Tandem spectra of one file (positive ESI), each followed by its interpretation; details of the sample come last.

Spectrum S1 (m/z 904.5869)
(603.6102 320), (605.5325 347) [C35H73O7+], (621.6124 681) [C41H81O3+], (622.5814 999), (623.5107 282) [C38H72O4P+], (624.5539 534) [C38H74NO5+], (650.5999 299), (768.6287 286) [C45H86NO8+], (845.7704 339), (887.7892 352)
-> Ion formula probably C47H87NO13P+. Estimated probability 0.57. Retention 66.6 min.

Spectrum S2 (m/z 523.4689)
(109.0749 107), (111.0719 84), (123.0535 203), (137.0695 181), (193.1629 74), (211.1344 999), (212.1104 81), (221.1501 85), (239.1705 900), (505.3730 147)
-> The ion is C33H63O4+. This scan alone may not settle the call. Retention 66.4 min.

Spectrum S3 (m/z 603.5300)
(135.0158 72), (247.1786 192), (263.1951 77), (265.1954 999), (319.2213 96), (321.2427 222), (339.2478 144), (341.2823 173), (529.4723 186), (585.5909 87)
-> The ion is C39H71O4+. This scan alone may not settle the call. Retention 67.1 min.

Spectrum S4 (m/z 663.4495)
(383.1385 163) [C22H24O4P+], (439.2013 619) [C26H32O4P+], (495.2632 999) [C30H40O4P+], (551.3262 168) [C34H48O4P+]
-> Likely Tris(2,4-di-tert-butylphenyl)phosphate, CC(C)(C)c1ccc(OP(=O)(Oc2ccc(C(C)(C)C)cc2C(C)(C)C)Oc2ccc(C(C)(C)C)cc2C(C)(C)C)c(C(C)(C)C)c1 or a close isomer (C42H63O4P, [M+H]+). Class: Organic phosphoric acids and derivatives. Estimated probability 0.83. Retention 67.0 min.
Structure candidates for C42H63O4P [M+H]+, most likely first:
  Tris(2,4-di-tert-butylphenyl)phosphate, CC(C)(C)c1ccc(OP(=O)(Oc2ccc(C(C)(C)C)cc2C(C)(C)C)Oc2ccc(C(C)(C)C)cc2C(C)(C)C)c(C(C)(C)C)c1 43%
  tris(3,5-ditert-butylphenyl) phosphate, CC(C)(C)c1cc(OP(=O)(Oc2cc(C(C)(C)C)cc(C(C)(C)C)c2)Oc2cc(C(C)(C)C)cc(C(C)(C)C)c2)cc(C(C)(C)C)c1 3%
  not listed 54%

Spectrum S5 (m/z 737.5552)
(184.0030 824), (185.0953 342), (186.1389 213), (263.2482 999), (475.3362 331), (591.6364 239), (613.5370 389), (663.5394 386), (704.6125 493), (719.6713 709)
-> Ion formula probably C42H78N2O6P+. This scan alone may not settle the call. Retention 66.5 min.

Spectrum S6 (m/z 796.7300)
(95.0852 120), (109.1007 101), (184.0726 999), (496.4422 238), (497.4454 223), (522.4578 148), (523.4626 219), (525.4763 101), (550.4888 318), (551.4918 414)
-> By mass alone: 109.1007 C8H13+, 95.0852 C7H11+. Retention 66.1 min.

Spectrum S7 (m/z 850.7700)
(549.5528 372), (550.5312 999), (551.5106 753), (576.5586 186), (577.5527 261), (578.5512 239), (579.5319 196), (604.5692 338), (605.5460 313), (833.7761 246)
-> Ion formula probably C53H102NO6+. What was isolated is the M+2 isotope of that ion. Retention 67.4 min.

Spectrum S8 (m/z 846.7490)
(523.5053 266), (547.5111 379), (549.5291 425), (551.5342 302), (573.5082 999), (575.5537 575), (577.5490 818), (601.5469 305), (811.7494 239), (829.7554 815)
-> Ion formula probably C53H100NO6+. Retention 67.0 min.

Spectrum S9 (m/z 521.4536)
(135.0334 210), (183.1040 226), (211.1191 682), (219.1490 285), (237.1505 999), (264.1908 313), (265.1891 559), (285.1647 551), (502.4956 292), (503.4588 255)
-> The ion is C33H61O4+. This scan alone may not settle the call. Retention 66.2 min.

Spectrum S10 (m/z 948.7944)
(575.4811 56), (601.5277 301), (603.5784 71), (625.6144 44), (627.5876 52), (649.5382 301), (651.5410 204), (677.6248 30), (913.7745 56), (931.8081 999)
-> Ion formula probably C61H106NO6+. Much of the strong signal is not assigned to this ion. Retention 66.2 min.

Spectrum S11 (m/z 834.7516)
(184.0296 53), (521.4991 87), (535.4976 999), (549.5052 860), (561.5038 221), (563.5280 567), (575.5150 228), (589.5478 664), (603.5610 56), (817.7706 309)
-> The ion is C52H100NO6+. This scan alone may not settle the call. Retention 66.7 min.

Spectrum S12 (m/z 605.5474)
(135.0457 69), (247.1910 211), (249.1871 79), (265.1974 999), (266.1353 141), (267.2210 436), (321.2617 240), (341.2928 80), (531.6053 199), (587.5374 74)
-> The ion is C39H73O4+. This scan alone may not settle the call. Retention 66.9 min.

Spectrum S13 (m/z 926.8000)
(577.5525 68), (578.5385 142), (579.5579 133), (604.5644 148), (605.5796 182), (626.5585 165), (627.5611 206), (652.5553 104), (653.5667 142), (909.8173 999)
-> Ion formula probably C59H106NO6+. What was isolated is the M+2 isotope of that ion. Retention 67.2 min.

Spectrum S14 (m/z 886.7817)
(573.5143 75), (575.5335 75), (577.5363 250), (587.5356 990) [C39H71O3+], (589.5398 542), (601.5355 716) [C36H73O6+], (603.5559 139), (615.5341 154) [C40H71O4+], (851.7866 112), (869.8056 999)
-> Ion formula probably C56H104NO6+. This scan alone may not settle the call. Estimated probability 0.85. Retention 67.1 min.

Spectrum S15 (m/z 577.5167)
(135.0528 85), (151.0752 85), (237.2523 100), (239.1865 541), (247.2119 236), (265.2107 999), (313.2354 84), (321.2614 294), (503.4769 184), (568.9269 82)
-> Ion formula probably C37H69O4+. This scan alone may not settle the call. Retention 66.6 min.

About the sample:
Source: Homo sapiens
Acquired on: LTQ Orbitrap Velos
Preparation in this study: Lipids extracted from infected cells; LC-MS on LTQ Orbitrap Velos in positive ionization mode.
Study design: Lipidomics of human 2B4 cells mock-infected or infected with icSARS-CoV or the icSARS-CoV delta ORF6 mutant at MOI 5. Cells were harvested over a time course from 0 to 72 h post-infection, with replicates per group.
Treatment: mock infection
Strain: 2B4
Material: cells
Method: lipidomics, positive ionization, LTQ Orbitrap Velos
Dose: MOI 5
Time: 60 h post-infection
Title: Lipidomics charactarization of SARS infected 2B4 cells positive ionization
Tags: proteomics
